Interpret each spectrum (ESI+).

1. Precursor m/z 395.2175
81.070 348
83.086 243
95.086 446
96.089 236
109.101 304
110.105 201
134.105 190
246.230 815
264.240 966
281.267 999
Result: Fragments with one fitting formula: 109.101 C8H13+, 95.086 C7H11+, 83.086 C6H11+, 81.070 C6H9+. Formula: undetermined. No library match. Retention time: 666 s.

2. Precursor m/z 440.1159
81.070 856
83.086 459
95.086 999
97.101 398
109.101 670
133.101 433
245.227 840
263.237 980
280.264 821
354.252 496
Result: Fragments with one fitting formula: 133.101 C10H13+, 109.101 C8H13+, 97.101 C7H13+, 95.086 C7H11+, 83.086 C6H11+, 81.070 C6H9+. Formula: undetermined. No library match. Retention time: 675 s.

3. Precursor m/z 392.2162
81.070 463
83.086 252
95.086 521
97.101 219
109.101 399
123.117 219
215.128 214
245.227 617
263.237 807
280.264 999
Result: Fragments with one fitting formula: 123.117 C9H15+, 109.101 C8H13+, 97.101 C7H13+, 95.086 C7H11+, 83.086 C6H11+, 81.070 C6H9+. Formula: undetermined. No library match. Retention time: 662 s.

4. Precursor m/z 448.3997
83.086 95 C6H11+
89.060 393
111.117 65 C8H15+
125.133 74 C9H17+
133.065 71 C9H9O+
133.086 259
177.113 107
195.123 999 C8H19O5+
343.034 61
448.402 106 precursor
Result: Ion formula probably C25H54NO5+. Retention time: 673 s.

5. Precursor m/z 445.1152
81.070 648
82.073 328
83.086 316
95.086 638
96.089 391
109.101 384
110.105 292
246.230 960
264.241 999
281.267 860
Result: Fragments with one fitting formula: 109.101 C8H13+, 95.086 C7H11+, 83.086 C6H11+, 81.070 C6H9+. Formula: undetermined. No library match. Retention time: 678 s.

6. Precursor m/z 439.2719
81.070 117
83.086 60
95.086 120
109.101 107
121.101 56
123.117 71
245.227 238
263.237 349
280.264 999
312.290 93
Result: Fragments with one fitting formula: 123.117 C9H15+, 121.101 C9H13+, 109.101 C8H13+, 95.086 C7H11+, 83.086 C6H11+, 81.070 C6H9+. Formula: undetermined. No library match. Retention time: 659 s.

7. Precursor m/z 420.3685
83.086 379 C6H11+
85.101 94 C6H13+
89.060 701
97.101 130 C7H13+
111.117 163 C8H15+
125.133 148 C9H17+
133.086 354
171.138 698 C10H19O2+
177.112 130
195.123 999 C8H19O5+
Result: Likely formula C23H46O5 ([M+NH4]+, ion C23H50NO5+). Retention time: 673 s.

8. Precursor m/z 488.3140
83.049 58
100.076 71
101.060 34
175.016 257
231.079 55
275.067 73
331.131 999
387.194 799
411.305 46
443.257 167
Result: Neutral losses: C2H7N to 443.257. Ranked ion formulas (unconfirmed): C25H47NO6P+ (score 0.54, explains 82%). If right, neutral C25H46NO6P, [M+H]+. Under C25H47NO6P+: main product ions: 443.257 C23H40O6P+, 387.194 C19H32O6P+, 331.131 C15H24O6P+, 275.067 C11H16O6P+, 231.079 C10H16O4P+, 175.016 C6H8O4P+, 100.076 C5H10NO+, 83.049 C5H7O+. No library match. Retention time: 657 s.

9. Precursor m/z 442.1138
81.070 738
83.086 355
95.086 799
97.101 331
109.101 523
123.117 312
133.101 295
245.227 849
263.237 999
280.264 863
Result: Fragments with one fitting formula: 133.101 C10H13+, 123.117 C9H15+, 109.101 C8H13+, 97.101 C7H13+, 95.086 C7H11+, 83.086 C6H11+, 81.070 C6H9+. Formula: undetermined. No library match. Retention time: 675 s.

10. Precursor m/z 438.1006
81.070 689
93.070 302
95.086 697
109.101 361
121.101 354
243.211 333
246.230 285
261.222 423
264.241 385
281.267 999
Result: Fragments with one fitting formula: 121.101 C9H13+, 109.101 C8H13+, 95.086 C7H11+, 93.070 C7H9+, 81.070 C6H9+. Formula: undetermined. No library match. Retention time: 663 s.

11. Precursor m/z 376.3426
83.086 404 C6H11+
85.102 119 C6H13+
89.060 728
97.101 209 C7H13+
111.117 187 C8H15+
125.133 204 C9H17+
133.086 374
139.149 56 C10H19+
151.097 999 C6H15O4+
242.221 52
Result: Likely formula C21H42O4 ([M+NH4]+, ion C21H46NO4+). Retention time: 674 s.
Ranked candidates: 13% 2-[2-[2-(2-tridecoxyethoxy)ethoxy]ethoxy]ethanamine, CCCCCCCCCCCCCOCCOCCOCCOCCN as [M+H]+; 5% CCCCCC=CCCCCCCCCOCCOCCOCCO as [M+NH4]+ (in silico); 82% not listed

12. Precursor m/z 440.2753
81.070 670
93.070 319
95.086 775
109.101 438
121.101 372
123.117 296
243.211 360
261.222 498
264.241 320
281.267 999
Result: Fragments with one fitting formula: 123.117 C9H15+, 121.101 C9H13+, 109.101 C8H13+, 95.086 C7H11+, 93.070 C7H9+, 81.070 C6H9+. Formula: undetermined. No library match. Retention time: 665 s.

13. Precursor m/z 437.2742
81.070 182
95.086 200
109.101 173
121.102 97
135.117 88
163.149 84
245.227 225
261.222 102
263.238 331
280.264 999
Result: Fragments with one fitting formula: 163.149 C12H19+, 135.117 C10H15+, 121.102 C9H13+, 109.101 C8H13+, 95.086 C7H11+, 81.070 C6H9+. Formula: undetermined. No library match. Retention time: 662 s.

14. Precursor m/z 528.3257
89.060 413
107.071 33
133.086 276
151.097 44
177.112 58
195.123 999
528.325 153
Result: Fragments with one fitting formula: 133.086 C6H13O3+, 89.060 C4H9O2+. Formula: undetermined. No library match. Retention time: 677 s.

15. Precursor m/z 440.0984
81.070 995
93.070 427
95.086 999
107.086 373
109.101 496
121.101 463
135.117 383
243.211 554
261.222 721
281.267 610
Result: Fragments with one fitting formula: 135.117 C10H15+, 121.101 C9H13+, 109.101 C8H13+, 107.086 C8H11+, 95.086 C7H11+, 93.070 C7H9+, 81.070 C6H9+. Formula: undetermined. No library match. Retention time: 663 s.

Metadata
Source given for the study: environmental samples
Acquired on: Q Exactive
Study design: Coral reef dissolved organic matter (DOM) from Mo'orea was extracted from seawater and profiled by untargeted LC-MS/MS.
Method: Q Exactive LC-MS/MS, PPL extract
Setting: coral reef, Mo'orea
Material: seawater DOM (PPL extract)
Title: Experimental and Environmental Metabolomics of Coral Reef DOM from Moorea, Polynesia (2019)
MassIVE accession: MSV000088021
